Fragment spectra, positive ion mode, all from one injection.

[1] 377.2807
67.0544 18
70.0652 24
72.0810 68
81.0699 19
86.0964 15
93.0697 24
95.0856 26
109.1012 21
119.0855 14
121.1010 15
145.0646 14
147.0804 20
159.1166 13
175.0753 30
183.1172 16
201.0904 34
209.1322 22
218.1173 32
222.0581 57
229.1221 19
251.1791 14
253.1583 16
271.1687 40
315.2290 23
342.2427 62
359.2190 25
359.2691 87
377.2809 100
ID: Tentative composition C22H37N2O3+. A better scan would help confirm this. Estimated probability 0.52. It comes off at 4.2 min.

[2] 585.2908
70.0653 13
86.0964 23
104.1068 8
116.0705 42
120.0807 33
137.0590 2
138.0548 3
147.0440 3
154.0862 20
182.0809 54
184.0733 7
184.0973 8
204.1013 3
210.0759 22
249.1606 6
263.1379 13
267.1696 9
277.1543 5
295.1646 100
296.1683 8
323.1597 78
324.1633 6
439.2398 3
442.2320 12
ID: Likely formula C30H40N4O8 ([M+H]+, ion C30H41N4O8+). Estimated probability 0.77. It comes off at 4.2 min.

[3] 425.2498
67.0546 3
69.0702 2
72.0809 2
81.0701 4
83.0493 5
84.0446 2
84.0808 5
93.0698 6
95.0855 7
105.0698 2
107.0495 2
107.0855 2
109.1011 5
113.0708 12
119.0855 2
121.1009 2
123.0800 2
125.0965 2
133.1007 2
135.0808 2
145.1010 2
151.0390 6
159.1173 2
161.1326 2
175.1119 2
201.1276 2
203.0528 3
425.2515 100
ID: Tentative formulas, best first: C19H33N6O5+, score 0.29. Fragments with one fitting formula: 113.0708 C5H9N2O+, 95.0855 C7H11+, 93.0698 C7H9+. It comes off at 4.1 min.

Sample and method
Organism or sample type: Homo sapiens
Instrument: Q Exactive
Preparation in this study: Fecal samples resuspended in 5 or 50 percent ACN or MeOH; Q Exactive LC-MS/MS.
Material: feces
Extract: 50% methanol
Project: Fecal characterization test dataset
